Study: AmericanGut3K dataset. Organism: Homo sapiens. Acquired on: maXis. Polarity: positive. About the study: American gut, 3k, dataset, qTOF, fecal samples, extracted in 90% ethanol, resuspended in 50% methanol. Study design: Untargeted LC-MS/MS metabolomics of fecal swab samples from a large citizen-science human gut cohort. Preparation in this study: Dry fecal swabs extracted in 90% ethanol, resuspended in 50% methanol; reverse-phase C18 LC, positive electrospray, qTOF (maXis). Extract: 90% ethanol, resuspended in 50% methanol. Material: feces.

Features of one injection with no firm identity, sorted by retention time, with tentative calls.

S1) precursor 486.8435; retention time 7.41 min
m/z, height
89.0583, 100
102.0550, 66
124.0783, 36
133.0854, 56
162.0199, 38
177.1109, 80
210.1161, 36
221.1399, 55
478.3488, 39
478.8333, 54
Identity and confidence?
By mass alone: 102.0550 C4H8NO2+. Formula: undetermined. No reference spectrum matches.

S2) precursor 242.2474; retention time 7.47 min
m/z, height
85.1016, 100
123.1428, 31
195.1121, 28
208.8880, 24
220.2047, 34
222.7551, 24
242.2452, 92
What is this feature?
Tentative composition C15H32NO+.

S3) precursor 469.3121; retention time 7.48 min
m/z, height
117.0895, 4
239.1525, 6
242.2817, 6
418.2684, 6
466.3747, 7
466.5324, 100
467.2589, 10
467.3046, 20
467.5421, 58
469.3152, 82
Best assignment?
Tentative composition C24H46NaO7+. Another ion of the same compound would help confirm this. Much of the strong signal is not assigned to this ion.

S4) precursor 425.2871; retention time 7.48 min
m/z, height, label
111.1159, 9, C8H15+
133.0836, 8, 
159.1158, 7, C12H15+
165.0902, 25, C10H13O2+
166.0908, 7, 
189.0887, 8, 
205.1209, 8, C13H17O2+
305.1598, 7, 
423.3382, 8, 
425.2896, 100, C22H42NaO6+ (precursor)
What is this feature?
[M+Na]+ of C22H42O6; a weak lead is Span 40, CCCCCCCCCCCCCCCC(=O)OCC(O)C1OCC(O)C1O or something close to it. A better scan would help confirm this.
Chance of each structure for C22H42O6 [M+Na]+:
- Span 40, CCCCCCCCCCCCCCCC(=O)OCC(O)C1OCC(O)C1O: 0.64
- other: 0.36

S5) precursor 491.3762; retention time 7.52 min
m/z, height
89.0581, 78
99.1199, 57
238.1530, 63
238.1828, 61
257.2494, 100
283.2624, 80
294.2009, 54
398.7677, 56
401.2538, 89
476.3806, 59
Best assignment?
Tentative composition C30H51O5+. A better scan would help confirm this. Much of the strong signal is not assigned to this ion.

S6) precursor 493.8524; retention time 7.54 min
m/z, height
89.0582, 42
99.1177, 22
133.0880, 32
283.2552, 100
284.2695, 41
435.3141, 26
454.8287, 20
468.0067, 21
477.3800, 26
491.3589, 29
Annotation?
By mass alone: 99.1177 C7H15+. Formula: undetermined. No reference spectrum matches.

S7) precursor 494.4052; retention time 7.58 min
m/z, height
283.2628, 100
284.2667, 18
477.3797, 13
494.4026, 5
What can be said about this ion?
Composition C26H56NO7+; not identified further. Much of the strong signal is not assigned to this ion.

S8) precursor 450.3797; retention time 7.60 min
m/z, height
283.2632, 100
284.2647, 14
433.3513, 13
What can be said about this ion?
Composition C24H52NO6+; not identified further. Much of the strong signal is not assigned to this ion.

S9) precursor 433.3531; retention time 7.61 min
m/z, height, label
89.0588, 11, 
98.9857, 7, 
116.9934, 5, 
133.0918, 5, 
166.0817, 7, 
195.0246, 5, 
195.1282, 5, 
283.2628, 100, C18H35O2+
284.2675, 18, 
431.3128, 8, 
What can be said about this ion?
Likely 2-[2-[2-(2-hydroxyethoxy)ethoxy]ethoxy]ethyl hexadecanoate, CCCCCCCCCCCCCCCC(=O)OCCOCCOCCOCCO or a close isomer (C24H48O6, [M+H]+).
Chance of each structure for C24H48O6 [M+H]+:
- 2-[2-[2-(2-hydroxyethoxy)ethoxy]ethoxy]ethyl hexadecanoate, CCCCCCCCCCCCCCCC(=O)OCCOCCOCCOCCO: 0.75
- other: 0.25

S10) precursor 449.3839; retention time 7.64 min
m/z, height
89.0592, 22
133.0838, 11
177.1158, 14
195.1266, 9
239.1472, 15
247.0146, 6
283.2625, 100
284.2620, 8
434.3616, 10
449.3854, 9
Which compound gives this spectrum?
Tentative composition C25H53O6+. A better scan would help confirm this. Much of the strong signal is not assigned to this ion.

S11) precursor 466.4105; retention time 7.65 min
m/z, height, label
85.1023, 11, 
89.0603, 27, 
133.0857, 14, 
195.1237, 11, 
239.1467, 23, 
240.1499, 8, 
449.3826, 100, C25H53O6+ (NH3 lost)
450.3855, 22, 
464.3786, 7, 
466.4057, 8, C25H56NO6+ (precursor)
Annotation?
[M+NH4]+ of C25H52O6; a weak lead is CCCCCCCCCCCCCCCOCCOCCOCCOCCOCCO or something close to it. Class: Organooxygen compounds. A better scan would help confirm this.
Chance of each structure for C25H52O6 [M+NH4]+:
- CCCCCCCCCCCCCCCOCCOCCOCCOCCOCCO: 0.53
- other: 0.47

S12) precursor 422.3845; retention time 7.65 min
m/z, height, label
85.1020, 8, C6H13+
87.0418, 8, 
89.0572, 12, 
111.1214, 8, 
113.1317, 7, C8H17+
177.1125, 12, 
195.1237, 27, 
327.1224, 7, 
405.3584, 100, C23H49O5+ (NH3 lost)
406.3596, 37, 
What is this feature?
Ion C23H52NO5+, likely [M+NH4]+ of C23H48O5; structure open. Class: Organooxygen compounds. A better scan would help confirm this.
Chance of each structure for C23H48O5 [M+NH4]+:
- 2-[2-[2-(2-pentadecoxyethoxy)ethoxy]ethoxy]ethanol, CCCCCCCCCCCCCCCOCCOCCOCCOCCO: 0.48
- other: 0.52

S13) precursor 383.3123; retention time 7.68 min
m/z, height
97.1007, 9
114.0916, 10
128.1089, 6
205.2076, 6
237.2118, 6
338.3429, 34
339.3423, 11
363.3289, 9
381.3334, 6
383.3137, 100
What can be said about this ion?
Composition C21H44NaO4+; not identified further. Another ion of the same compound would help confirm this.

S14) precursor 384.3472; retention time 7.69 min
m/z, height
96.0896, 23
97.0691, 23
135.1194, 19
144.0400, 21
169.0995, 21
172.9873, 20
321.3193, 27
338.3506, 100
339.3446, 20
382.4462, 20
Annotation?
Composition C23H46NO3+; not identified further. A better scan would help confirm this.

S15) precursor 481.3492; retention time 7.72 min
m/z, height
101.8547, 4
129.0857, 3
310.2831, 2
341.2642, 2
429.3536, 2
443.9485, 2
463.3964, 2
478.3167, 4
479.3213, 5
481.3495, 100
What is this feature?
Tentative composition C26H50NaO6+. Another ion of the same compound would help confirm this.
